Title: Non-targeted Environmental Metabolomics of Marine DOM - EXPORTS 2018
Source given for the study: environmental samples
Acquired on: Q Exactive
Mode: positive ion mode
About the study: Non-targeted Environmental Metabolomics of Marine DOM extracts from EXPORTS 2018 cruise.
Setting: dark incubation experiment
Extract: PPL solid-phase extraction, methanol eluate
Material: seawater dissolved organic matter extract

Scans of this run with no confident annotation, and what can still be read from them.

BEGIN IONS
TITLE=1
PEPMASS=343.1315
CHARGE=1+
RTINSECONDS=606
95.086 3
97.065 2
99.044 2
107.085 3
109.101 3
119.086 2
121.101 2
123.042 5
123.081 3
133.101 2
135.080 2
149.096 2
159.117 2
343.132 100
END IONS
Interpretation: Low-mass fragments fit 159.117 C12H15+, 149.096 C10H13O+, 135.080 C9H11O+, 133.101 C10H13+, 121.101 C9H13+, 119.086 C9H11+, 109.101 C8H13+, 107.085 C8H11+, 99.044 C5H7O2+, 97.065 C6H9O+, 95.086 C7H11+.

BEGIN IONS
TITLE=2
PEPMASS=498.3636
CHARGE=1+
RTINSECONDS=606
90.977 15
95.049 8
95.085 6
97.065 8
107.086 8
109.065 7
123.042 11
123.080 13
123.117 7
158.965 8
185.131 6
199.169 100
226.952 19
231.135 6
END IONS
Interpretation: Tentatively CCCCCCCCCC(=O)OCCOCCOCCOCCOCCOCCOCCO (C24H48O9, [M+NH4]+). (p = 0.55).
Assigned peaks: 95.049 = C6H7O+ | 95.085 = C7H11+ | 97.065 = C6H9O+ | 107.086 = C8H11+ | 109.065 = C7H9O+ | 123.117 = C9H15+ | 199.169 = C12H23O2+
Ranked candidates for C24H48O9 [M+NH4]+: CCCCCCCCCC(=O)OCCOCCOCCOCCOCCOCCOCCO (0.55) | none of these (0.45)

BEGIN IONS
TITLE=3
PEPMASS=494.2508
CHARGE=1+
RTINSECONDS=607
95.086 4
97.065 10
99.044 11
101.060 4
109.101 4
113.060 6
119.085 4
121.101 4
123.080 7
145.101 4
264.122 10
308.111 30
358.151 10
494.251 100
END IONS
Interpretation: Best ion formula, uncertain: C27H37NNaO6+. This ion alone may not settle the call. (p = 0.71).
Assigned peaks: 95.086 = C7H11+ | 97.065 = C6H9O+ | 99.044 = C5H7O2+ | 101.060 = C5H9O2+ | 109.101 = C8H13+ | 113.060 = C6H9O2+ | 119.085 = C9H11+ | 121.101 = C9H13+ | 145.101 = C11H13+ | 264.122 = C12H19NNaO4+ | 308.111 = C13H19NNaO6+ | 494.251 = precursor

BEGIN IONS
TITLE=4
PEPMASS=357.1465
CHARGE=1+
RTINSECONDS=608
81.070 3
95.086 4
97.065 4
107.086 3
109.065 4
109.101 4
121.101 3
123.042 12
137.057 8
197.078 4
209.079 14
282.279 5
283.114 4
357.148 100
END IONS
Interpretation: Low-mass fragments fit 121.101 C9H13+, 109.101 C8H13+, 109.065 C7H9O+, 107.086 C8H11+, 97.065 C6H9O+, 95.086 C7H11+, 81.070 C6H9+.

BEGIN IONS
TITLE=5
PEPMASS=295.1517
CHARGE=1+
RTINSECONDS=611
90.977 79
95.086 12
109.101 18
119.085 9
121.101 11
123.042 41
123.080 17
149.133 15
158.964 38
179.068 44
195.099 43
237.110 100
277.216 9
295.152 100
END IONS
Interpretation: Best ion formula, uncertain: C14H24NaO5+. (p = 0.58).
Assigned peaks: 95.086 = C7H11+ | 109.101 = C8H13+ | 119.085 = C9H11+ | 121.101 = C9H13+ | 123.042 = C5H8NaO2+ | 149.133 = C11H17+ | 179.068 = C8H12NaO3+ | 195.099 = C9H16NaO3+ | 237.110 = C11H18NaO4+ (loss of C3H6O) | 295.152 = precursor

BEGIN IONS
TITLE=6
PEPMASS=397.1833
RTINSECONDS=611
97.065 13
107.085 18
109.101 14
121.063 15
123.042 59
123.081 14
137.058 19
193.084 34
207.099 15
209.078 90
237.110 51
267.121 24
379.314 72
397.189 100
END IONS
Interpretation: Low-mass fragments fit 109.101 C8H13+, 107.085 C8H11+, 97.065 C6H9O+.

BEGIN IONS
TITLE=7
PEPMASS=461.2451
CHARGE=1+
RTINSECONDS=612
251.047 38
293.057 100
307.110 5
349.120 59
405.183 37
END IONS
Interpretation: C26H38O5P+; most likely C26H37O5P as [M+H]+. No structure assigned. (p = 0.90).
Assigned peaks: 251.047 = C12H12O4P+ | 293.057 = C14H14O5P+ | 307.110 = C16H20O4P+ | 349.120 = C18H22O5P+ | 405.183 = C22H30O5P+ (loss of C4H8)

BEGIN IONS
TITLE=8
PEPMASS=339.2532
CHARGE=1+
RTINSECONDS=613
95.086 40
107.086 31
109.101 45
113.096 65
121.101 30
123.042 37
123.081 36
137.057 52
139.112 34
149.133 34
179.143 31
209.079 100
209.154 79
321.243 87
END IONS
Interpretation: Composition C20H35O4+; not identified further. (p = 1.00).
Assigned peaks: 95.086 = C7H11+ | 107.086 = C8H11+ | 109.101 = C8H13+ | 113.096 = C7H13O+ | 121.101 = C9H13+ | 139.112 = C9H15O+ | 149.133 = C11H17+ | 179.143 = C12H19O+ | 209.154 = C13H21O2+ | 321.243 = C20H33O3+ (loss of H2O)

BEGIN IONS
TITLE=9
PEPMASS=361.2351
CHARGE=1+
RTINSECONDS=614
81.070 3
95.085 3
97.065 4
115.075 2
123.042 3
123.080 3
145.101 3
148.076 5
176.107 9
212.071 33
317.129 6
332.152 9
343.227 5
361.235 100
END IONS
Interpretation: Best ion formula, uncertain: C20H34NaO4+. This scan alone may not settle the call.

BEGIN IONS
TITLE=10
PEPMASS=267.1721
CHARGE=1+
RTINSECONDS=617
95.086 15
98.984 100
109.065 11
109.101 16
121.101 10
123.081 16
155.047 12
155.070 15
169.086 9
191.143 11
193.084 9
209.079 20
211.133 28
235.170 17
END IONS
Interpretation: [M+H]+ of C12H27O4P; a weak lead is Tributyl phosphate, CCCCOP(=O)(OCCCC)OCCCC or something close to it. (p = 0.52).
Assigned peaks: 95.086 = C7H11+ | 98.984 = H4O4P+ | 109.065 = C7H9O+ | 109.101 = C8H13+ | 121.101 = C9H13+ | 155.047 = C4H12O4P+
Ranked candidates for C12H27O4P [M+H]+: Tributyl phosphate, CCCCOP(=O)(OCCCC)OCCCC (0.32) | Triisobutyl phosphate, CC(C)COP(=O)(OCC(C)C)OCC(C)C (0.06) | tributan-2-yl phosphate, CCC(C)OP(=O)(OC(C)CC)OC(C)CC (0.04) | none of these (0.58)

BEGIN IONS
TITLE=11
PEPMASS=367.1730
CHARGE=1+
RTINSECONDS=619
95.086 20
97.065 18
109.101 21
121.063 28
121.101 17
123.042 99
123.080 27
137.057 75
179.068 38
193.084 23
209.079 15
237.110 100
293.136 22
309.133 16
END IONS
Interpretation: Best ion formula, uncertain: C17H28NaO7+. (p = 0.76).
Assigned peaks: 95.086 = C7H11+ | 97.065 = C6H9O+ | 109.101 = C8H13+ | 121.063 = C6H10NaO+ | 121.101 = C9H13+ | 123.042 = C5H8NaO2+ | 137.057 = C6H10NaO2+ | 179.068 = C8H12NaO3+ | 193.084 = C9H14NaO3+ | 209.079 = C9H14NaO4+ | 237.110 = C11H18NaO4+ | 293.136 = C14H22NaO5+ (loss of C3H6O2)

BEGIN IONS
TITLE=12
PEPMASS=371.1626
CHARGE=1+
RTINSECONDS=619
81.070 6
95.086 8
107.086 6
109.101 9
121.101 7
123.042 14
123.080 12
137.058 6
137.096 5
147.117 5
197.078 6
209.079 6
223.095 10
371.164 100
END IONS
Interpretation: Low-mass fragments fit 147.117 C11H15+, 137.096 C9H13O+, 121.101 C9H13+, 109.101 C8H13+, 107.086 C8H11+, 95.086 C7H11+, 81.070 C6H9+.

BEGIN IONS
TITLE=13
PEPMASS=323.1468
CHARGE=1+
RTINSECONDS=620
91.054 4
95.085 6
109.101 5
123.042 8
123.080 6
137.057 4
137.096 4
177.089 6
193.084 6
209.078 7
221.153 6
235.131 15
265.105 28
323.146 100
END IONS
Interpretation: C15H24NaO6+; most likely C15H24O6 as [M+Na]+. No structure assigned. (p = 0.83).
Assigned peaks: 91.054 = C7H7+ | 95.085 = C7H11+ | 109.101 = C8H13+ | 123.042 = C5H8NaO2+ | 137.057 = C6H10NaO2+ | 137.096 = C9H13O+ | 177.089 = C9H14NaO2+ | 193.084 = C9H14NaO3+ | 209.078 = C9H14NaO4+ | 235.131 = C12H20NaO3+ (loss of C3H4O3) | 265.105 = C12H18NaO5+ (loss of C3H6O) | 323.146 = precursor

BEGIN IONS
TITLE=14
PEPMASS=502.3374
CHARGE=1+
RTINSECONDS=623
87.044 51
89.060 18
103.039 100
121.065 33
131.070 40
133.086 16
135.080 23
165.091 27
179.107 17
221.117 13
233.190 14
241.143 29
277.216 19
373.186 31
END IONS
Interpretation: Tentatively CC(C)(C)CC(C)(C)c1ccc(OCCOCCOCCOCCOCCOCC(=O)O)cc1 (C26H44O8, [M+NH4]+). (p = 0.59).
Assigned peaks: 87.044 = C4H7O2+ | 89.060 = C4H9O2+ | 103.039 = C4H7O3+ | 121.065 = C8H9O+ | 131.070 = C6H11O3+ | 133.086 = C6H13O3+ | 135.080 = C9H11O+ | 165.091 = C10H13O2+ | 179.107 = C11H15O2+ | 221.117 = C13H17O3+ | 233.190 = C16H25O+ | 241.143 = C13H21O4+ | 277.216 = C18H29O2+ | 373.186 = C18H29O8+
Ranked candidates for C26H44O8 [M+NH4]+: CC(C)(C)CC(C)(C)c1ccc(OCCOCCOCCOCCOCCOCC(=O)O)cc1 (0.59) | CCCCCCCCc1ccc(OCCOCCOCCOCCOCCOCC(=O)O)cc1 (0.12) | CCCCCC(C)(C)c1ccc(OCCOCCOCCOCCOCCOCC(=O)O)cc1 (0.03) | none of these (0.26)

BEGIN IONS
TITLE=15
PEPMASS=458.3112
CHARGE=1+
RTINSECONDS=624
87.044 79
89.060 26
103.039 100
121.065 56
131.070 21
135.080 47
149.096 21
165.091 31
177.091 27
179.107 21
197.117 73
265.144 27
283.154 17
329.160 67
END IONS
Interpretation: C24H44NO7+; most likely C24H40O7 as [M+NH4]+. No structure assigned. (p = 0.83).
Assigned peaks: 87.044 = C4H7O2+ | 103.039 = C4H7O3+ | 121.065 = C8H9O+ | 131.070 = C6H11O3+ | 135.080 = C9H11O+ | 149.096 = C10H13O+ | 165.091 = C10H13O2+ | 177.091 = C11H13O2+ | 179.107 = C11H15O2+ | 197.117 = C11H17O3+ | 283.154 = C15H23O5+ | 329.160 = C16H25O7+
Ranked candidates for C24H40O7 [M+NH4]+: CC(C)(C)CC(C)(C)c1ccc(OCCOCCOCCOCCOCC(=O)O)cc1 (in silico) (0.12) | CCCCCC(C)(C)c1ccc(OCCOCCOCCOCCOCC(=O)O)cc1 (0.10) | none of these (0.78)

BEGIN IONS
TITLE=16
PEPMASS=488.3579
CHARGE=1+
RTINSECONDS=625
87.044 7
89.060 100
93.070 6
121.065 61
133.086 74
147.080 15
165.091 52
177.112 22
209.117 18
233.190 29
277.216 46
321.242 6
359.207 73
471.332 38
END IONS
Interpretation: [M+NH4]+ of C26H46O7, probably CC(C)(C)CC(C)(C)c1ccc(OCCOCCOCCOCCOCCOCCO)cc1. (p = 0.78).
Assigned peaks: 87.044 = C4H7O2+ | 93.070 = C7H9+ | 121.065 = C8H9O+ | 147.080 = C10H11O+ | 165.091 = C10H13O2+ | 209.117 = C12H17O3+ | 233.190 = C16H25O+ (piece *CCOc1ccc(C(C)(C)CC(C)(C)C)cc1) | 359.207 = C18H31O7+ (piece *c1ccc(OCCOCCOCCOCCOCCOCCO)cc1) | 471.332 = C26H47O7+ (loss of NH3)
Ranked candidates for C26H46O7 [M+NH4]+: CC(C)(C)CC(C)(C)c1ccc(OCCOCCOCCOCCOCCOCCO)cc1 (0.78) | none of these (0.22)

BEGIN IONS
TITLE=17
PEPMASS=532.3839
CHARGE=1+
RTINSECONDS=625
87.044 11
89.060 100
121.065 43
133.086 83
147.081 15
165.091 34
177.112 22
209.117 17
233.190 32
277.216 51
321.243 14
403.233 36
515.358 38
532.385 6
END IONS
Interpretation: [M+NH4]+ of C28H50O8, probably CC(C)(C)CC(C)(C)c1ccc(OCCOCCOCCOCCOCCOCCOCCO)cc1. (p = 0.74).
Assigned peaks: 87.044 = C4H7O2+ | 121.065 = C8H9O+ | 147.081 = C10H11O+ | 165.091 = C10H13O2+ | 209.117 = C12H17O3+ | 233.190 = C16H25O+ (piece *CCOc1ccc(C(C)(C)CC(C)(C)C)cc1) | 277.216 = C18H29O2+ (piece *CCOCCOc1ccc(C(C)(C)CC(C)(C)C)cc1) | 403.233 = C20H35O8+ (piece *c1ccc(OCCOCCOCCOCCOCCOCCOCCO)cc1) | 515.358 = C28H51O8+ (loss of NH3) | 532.385 = precursor
Ranked candidates for C28H50O8 [M+NH4]+: CC(C)(C)CC(C)(C)c1ccc(OCCOCCOCCOCCOCCOCCOCCO)cc1 (0.74) | none of these (0.26)

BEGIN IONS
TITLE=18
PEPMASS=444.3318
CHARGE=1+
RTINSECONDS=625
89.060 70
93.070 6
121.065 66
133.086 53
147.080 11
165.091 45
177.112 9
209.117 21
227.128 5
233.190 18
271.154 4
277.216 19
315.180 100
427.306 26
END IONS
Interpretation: [M+NH4]+ of C24H42O6, probably CC(C)(C)CC(C)(C)c1ccc(OCCOCCOCCOCCOCCO)cc1. (p = 0.77).
Assigned peaks: 93.070 = C7H9+ | 121.065 = C8H9O+ | 147.080 = C10H11O+ | 165.091 = C10H13O2+ | 209.117 = C12H17O3+ | 227.128 = C12H19O4+ | 233.190 = C16H25O+ (piece *CCOc1ccc(C(C)(C)CC(C)(C)C)cc1) | 315.180 = C16H27O6+ (piece *c1ccc(OCCOCCOCCOCCOCCO)cc1) | 427.306 = C24H43O6+ (loss of NH3)
Ranked candidates for C24H42O6 [M+NH4]+: CC(C)(C)CC(C)(C)c1ccc(OCCOCCOCCOCCOCCO)cc1 (0.77) | none of these (0.23)

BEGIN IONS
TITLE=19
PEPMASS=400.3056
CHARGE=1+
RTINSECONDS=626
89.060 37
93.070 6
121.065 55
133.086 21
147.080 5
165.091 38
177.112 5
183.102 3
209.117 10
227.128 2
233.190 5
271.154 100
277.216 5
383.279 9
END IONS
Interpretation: [M+NH4]+ of C22H38O5, probably Triton X-45(n=4), CC(C)(C)CC(C)(C)c1ccc(OCCOCCOCCOCCO)cc1. Class: Benzene and substituted derivatives. (p = 0.79).
Assigned peaks: 93.070 = C7H9+ | 121.065 = C8H9O+ | 147.080 = C10H11O+ | 165.091 = C10H13O2+ | 209.117 = C12H17O3+ | 271.154 = C14H23O5+ (piece *c1ccc(OCCOCCOCCOCCO)cc1) | 383.279 = C22H39O5+ (loss of NH3)
Ranked candidates for C22H38O5 [M+NH4]+: Triton X-45(n=4), CC(C)(C)CC(C)(C)c1ccc(OCCOCCOCCOCCO)cc1 (0.79) | none of these (0.21)

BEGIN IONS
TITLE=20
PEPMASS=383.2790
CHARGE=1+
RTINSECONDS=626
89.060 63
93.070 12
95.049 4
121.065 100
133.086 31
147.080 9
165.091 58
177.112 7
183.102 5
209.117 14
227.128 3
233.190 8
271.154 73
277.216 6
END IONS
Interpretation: [M+H]+ of C22H38O5, probably Triton X-45(n=4), CC(C)(C)CC(C)(C)c1ccc(OCCOCCOCCOCCO)cc1. (p = 0.76).
Assigned peaks: 93.070 = C7H9+ | 95.049 = C6H7O+ | 121.065 = C8H9O+ | 147.080 = C10H11O+ | 165.091 = C10H13O2+ | 183.102 = C10H15O3+ | 209.117 = C12H17O3+ | 233.190 = C16H25O+ (piece *CCOc1ccc(C(C)(C)CC(C)(C)C)cc1) | 271.154 = C14H23O5+ (piece *c1ccc(OCCOCCOCCOCCO)cc1) | 277.216 = C18H29O2+ (piece *CCOCCOc1ccc(C(C)(C)CC(C)(C)C)cc1)
Ranked candidates for C22H38O5 [M+H]+: Triton X-45(n=4), CC(C)(C)CC(C)(C)c1ccc(OCCOCCOCCOCCO)cc1 (0.76) | none of these (0.24)

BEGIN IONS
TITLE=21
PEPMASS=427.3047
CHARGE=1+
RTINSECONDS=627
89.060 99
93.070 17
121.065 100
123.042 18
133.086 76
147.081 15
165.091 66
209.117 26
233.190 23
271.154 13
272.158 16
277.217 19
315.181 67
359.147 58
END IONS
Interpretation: [M+H]+ of C24H42O6; a weak lead is CC(C)(C)CC(C)(C)c1ccc(OCCOCCOCCOCCOCCO)cc1 or something close to it. (p = 0.51).
Assigned peaks: 93.070 = C7H9+ | 121.065 = C8H9O+ | 147.081 = C10H11O+ | 165.091 = C10H13O2+ | 209.117 = C12H17O3+ | 233.190 = C16H25O+ | 271.154 = C14H23O5+ | 277.217 = C18H29O2+ | 315.181 = C16H27O6+
Ranked candidates for C24H42O6 [M+H]+: CC(C)(C)CC(C)(C)c1ccc(OCCOCCOCCOCCOCCO)cc1 (0.27) | CCCCCCCCc1ccc(OCCOCCOCCOCCOCCO)cc1 (0.03) | none of these (0.70)

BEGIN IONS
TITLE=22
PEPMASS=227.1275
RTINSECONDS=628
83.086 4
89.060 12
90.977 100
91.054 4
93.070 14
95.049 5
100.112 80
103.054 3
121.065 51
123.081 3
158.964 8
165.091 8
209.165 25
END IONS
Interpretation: Best ion formula, uncertain: C12H19O4+. Some main peaks are unassigned, so the spectrum may be mixed.

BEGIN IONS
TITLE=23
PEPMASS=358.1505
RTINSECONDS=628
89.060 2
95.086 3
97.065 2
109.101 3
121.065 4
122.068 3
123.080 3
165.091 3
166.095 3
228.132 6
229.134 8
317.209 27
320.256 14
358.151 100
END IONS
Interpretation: Low-mass fragments fit 165.091 C10H13O2+, 121.065 C8H9O+, 109.101 C8H13+, 97.065 C6H9O+, 95.086 C7H11+, 89.060 C4H9O2+.

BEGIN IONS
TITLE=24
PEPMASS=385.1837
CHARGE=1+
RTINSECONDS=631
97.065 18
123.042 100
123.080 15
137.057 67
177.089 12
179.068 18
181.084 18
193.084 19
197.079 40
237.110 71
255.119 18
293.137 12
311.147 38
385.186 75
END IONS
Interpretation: Low-mass fragments fit 97.065 C6H9O+. Formula candidates: C17H30NaO8+ (score 0.20, explains 89%).

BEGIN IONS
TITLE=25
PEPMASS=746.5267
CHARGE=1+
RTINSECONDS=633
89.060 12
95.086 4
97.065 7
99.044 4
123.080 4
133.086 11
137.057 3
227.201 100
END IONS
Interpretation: [M+NH4]+ of C36H72O14; a weak lead is CCCCCCCCCCCC(=O)OCCOCCOCCOCCOCCOCCOCCOCCOCCOCCOCCOCCO or something close to it. (p = 0.58).
Assigned peaks: 89.060 = C4H9O2+ | 97.065 = C6H9O+ | 133.086 = C6H13O3+ | 227.201 = C14H27O2+
Ranked candidates for C36H72O14 [M+NH4]+: CCCCCCCCCCCC(=O)OCCOCCOCCOCCOCCOCCOCCOCCOCCOCCOCCOCCO (0.58) | none of these (0.42)

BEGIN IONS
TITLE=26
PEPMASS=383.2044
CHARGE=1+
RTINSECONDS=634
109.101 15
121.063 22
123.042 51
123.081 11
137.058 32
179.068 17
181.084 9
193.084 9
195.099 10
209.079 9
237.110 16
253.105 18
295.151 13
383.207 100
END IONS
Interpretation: Low-mass fragments fit 109.101 C8H13+. Formula candidates: C18H32NaO7+ (score 0.14, explains 92%).

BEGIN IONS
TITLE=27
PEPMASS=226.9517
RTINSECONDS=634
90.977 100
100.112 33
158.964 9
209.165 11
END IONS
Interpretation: Likely salt cluster ion: C3H3O6Na4+. (p = 0.97)

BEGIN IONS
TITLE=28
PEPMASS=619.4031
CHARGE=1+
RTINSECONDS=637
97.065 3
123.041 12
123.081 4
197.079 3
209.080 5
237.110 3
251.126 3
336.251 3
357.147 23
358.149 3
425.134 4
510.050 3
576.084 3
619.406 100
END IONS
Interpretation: Composition C30H60NaO11+; not identified further. This ion alone may not settle the call.

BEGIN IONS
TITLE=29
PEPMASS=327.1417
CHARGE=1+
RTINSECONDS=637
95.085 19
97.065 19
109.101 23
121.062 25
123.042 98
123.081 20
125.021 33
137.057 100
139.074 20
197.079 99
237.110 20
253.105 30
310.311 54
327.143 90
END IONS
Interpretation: Best ion formula, uncertain: C14H24NaO7+. (p = 0.62).
Assigned peaks: 95.085 = C7H11+ | 97.065 = C6H9O+ | 109.101 = C8H13+ | 121.062 = C6H10NaO+ | 123.042 = C5H8NaO2+ | 125.021 = C4H6NaO3+ | 137.057 = C6H10NaO2+ | 139.074 = C6H12NaO2+ | 197.079 = C8H14NaO4+ | 237.110 = C11H18NaO4+ (loss of C3H6O3) | 253.105 = C11H18NaO5+ (loss of C3H6O2) | 327.143 = precursor
